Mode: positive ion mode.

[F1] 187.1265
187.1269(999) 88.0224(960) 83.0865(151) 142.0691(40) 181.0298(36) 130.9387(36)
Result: Small ions: 83.0865 C6H11+. tR 18.8 min.

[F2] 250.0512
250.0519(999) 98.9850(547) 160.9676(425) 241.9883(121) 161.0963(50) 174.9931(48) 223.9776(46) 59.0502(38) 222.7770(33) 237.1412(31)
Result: Likely inorganic or metal-containing ion. tR 18.8 min.

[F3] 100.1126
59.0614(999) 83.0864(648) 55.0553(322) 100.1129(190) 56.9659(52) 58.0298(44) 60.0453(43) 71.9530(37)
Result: Small ions: 83.0864 C6H11+. tR 18.9 min.

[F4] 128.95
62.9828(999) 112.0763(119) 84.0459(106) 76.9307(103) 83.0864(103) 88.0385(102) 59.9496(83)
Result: Not annotated. tR 18.9 min.

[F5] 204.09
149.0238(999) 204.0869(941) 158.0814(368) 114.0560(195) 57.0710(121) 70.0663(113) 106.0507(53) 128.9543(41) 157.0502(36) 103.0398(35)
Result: Unknown. tR 18.8 min.

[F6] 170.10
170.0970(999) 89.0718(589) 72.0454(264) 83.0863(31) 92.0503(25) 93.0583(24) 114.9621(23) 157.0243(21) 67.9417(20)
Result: Small ions: 83.0863 C6H11+. tR 18.9 min.

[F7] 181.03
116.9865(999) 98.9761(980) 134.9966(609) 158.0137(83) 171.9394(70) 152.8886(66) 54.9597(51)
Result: Likely calcium adduct ion: CaC9H10Na+. tR 19.1 min.

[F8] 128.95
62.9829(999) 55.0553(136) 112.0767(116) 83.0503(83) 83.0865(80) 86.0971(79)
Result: No annotation. tR 19.1 min.

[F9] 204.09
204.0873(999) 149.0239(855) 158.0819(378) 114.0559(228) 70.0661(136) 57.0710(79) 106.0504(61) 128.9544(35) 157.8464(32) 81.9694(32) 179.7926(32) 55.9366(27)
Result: Small ions: 70.0661 C4H8N+. tR 19.2 min.

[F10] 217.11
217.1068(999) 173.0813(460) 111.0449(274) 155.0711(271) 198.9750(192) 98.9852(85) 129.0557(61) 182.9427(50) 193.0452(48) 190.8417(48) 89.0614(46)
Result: Small ions: 129.0557 C6H9O3+. tR 19.0 min.

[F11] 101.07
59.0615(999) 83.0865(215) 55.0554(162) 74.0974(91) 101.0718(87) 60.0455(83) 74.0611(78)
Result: No annotation. tR 19.0 min.

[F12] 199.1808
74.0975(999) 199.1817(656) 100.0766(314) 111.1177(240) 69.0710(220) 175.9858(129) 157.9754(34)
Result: Small ions: 111.1177 C8H15+, 100.0766 C5H10NO+. tR 19.0 min.

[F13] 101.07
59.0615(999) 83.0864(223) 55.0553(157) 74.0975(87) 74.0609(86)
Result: Small ions: 74.0609 C3H8NO+. tR 18.8 min.

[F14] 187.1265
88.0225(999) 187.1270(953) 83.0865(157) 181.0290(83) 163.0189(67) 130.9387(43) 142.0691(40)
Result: Small ions: 83.0865 C6H11+. tR 19.2 min.

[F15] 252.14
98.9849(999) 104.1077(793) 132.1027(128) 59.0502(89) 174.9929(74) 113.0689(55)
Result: Small ions: 132.1027 C6H14NO2+, 104.1077 C5H14NO+. tR 19.0 min.

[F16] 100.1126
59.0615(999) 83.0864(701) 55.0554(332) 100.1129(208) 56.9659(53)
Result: Small ions: 83.0864 C6H11+. tR 19.0 min.

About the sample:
Organism or sample type: Solirubrobacter_sp
Mass spectrometer: Q Exactive
Preparation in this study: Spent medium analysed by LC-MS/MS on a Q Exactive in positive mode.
Study design: Heterotrophic bacterial isolates from Avena (oat) rhizosphere were grown in plant exudate medium to study which exudate compounds they take up. Spent medium of each isolate is compared with a control spent medium without bacteria.
Strain: URHD0082
Treatment: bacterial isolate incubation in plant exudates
Material: spent medium
Method: Q Exactive, positive mode, LC-MS/MS
Dataset: Avena isolates exudates uptake
